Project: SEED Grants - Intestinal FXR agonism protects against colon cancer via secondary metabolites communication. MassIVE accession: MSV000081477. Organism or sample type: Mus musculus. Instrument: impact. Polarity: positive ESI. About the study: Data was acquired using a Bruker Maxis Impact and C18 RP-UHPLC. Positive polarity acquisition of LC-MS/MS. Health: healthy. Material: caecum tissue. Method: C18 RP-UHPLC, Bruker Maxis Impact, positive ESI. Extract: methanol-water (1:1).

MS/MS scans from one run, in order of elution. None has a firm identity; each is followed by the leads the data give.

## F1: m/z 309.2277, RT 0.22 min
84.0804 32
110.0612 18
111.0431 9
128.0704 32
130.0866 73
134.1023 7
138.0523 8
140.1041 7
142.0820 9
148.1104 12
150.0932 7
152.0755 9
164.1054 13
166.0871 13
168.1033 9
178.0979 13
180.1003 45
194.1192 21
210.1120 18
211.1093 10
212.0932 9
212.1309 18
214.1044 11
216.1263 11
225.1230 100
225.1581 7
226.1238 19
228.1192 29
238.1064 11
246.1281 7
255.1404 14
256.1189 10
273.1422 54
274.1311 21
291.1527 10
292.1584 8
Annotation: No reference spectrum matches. No confident formula. Small ions: 130.0866 C6H12NO2+, 84.0804 C5H10N+.

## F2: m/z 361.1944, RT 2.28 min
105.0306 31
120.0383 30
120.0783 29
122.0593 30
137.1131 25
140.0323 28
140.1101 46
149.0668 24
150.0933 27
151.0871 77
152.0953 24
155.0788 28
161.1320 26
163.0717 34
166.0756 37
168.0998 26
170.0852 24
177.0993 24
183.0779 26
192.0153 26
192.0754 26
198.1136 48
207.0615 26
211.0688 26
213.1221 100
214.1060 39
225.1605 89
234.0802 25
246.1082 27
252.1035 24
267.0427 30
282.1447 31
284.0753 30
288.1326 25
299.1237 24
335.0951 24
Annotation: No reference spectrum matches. No confident formula. Small ions: 161.1320 C12H17+.

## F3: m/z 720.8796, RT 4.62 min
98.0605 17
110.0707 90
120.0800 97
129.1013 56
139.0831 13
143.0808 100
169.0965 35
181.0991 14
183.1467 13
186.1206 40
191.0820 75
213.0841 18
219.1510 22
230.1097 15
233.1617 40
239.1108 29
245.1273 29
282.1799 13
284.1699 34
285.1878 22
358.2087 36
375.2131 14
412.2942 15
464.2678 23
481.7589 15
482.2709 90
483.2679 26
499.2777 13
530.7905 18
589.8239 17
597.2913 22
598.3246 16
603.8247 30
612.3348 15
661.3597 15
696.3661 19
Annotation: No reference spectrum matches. No confident formula. Small ions: 143.0808 C6H11N2O2+, 120.0800 C8H10N+, 110.0707 C5H8N3+, 98.0605 C5H8NO+.

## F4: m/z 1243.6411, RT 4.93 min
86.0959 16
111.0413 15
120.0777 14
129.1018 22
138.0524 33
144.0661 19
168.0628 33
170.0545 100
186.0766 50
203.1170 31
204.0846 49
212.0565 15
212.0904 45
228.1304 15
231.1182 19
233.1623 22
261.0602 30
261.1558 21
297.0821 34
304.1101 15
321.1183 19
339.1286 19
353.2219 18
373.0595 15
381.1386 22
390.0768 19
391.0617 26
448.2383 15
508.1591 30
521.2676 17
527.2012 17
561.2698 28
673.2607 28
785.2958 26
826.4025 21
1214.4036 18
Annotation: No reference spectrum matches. No confident formula. Small ions: 170.0545 C6H8N3O3+, 144.0661 C6H10NO3+, 86.0959 C5H12N+.

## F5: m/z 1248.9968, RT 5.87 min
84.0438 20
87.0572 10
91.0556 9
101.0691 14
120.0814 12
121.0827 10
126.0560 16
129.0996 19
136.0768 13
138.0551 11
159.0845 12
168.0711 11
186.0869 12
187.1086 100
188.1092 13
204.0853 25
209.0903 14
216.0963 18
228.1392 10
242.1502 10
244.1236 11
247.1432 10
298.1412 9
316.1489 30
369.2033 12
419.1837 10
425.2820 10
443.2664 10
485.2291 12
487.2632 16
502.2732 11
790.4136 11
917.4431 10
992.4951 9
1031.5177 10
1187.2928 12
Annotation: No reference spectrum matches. No confident formula. Small ions: 138.0551 C7H8NO2+, 120.0814 C8H10N+, 84.0438 C4H6NO+.

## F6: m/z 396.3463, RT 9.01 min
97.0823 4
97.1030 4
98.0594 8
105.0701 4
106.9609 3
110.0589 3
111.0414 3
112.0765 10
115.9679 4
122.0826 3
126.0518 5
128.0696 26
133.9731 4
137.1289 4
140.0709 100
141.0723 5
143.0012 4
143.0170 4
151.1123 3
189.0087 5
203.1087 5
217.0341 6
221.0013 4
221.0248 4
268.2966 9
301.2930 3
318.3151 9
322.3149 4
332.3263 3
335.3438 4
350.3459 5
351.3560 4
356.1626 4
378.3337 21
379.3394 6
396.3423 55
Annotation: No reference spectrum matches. Ranked ion formulas (unconfirmed): C24H46NO3+, score 0.93. Top candidate: [M+H]+ of C24H45NO3. Under C24H46NO3+: main product ions: 378.3337 C24H44NO2+, 318.3151 C22H40N+, 140.0709 C7H10NO2+, 128.0696 C6H10NO2+, 98.0594 C5H8NO+. Neutral losses: H2O to 378.3337.

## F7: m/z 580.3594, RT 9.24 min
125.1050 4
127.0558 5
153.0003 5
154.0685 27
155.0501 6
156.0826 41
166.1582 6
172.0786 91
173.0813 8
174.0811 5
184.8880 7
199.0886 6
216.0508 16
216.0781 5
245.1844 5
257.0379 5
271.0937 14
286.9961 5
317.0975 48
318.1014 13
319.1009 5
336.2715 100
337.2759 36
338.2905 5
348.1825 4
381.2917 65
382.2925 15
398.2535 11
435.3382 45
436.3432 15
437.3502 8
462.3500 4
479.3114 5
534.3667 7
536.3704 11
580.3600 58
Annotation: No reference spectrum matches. No confident formula. Neutral losses: CO2 to 536.3704. Small ions: 166.1582 C11H20N+.
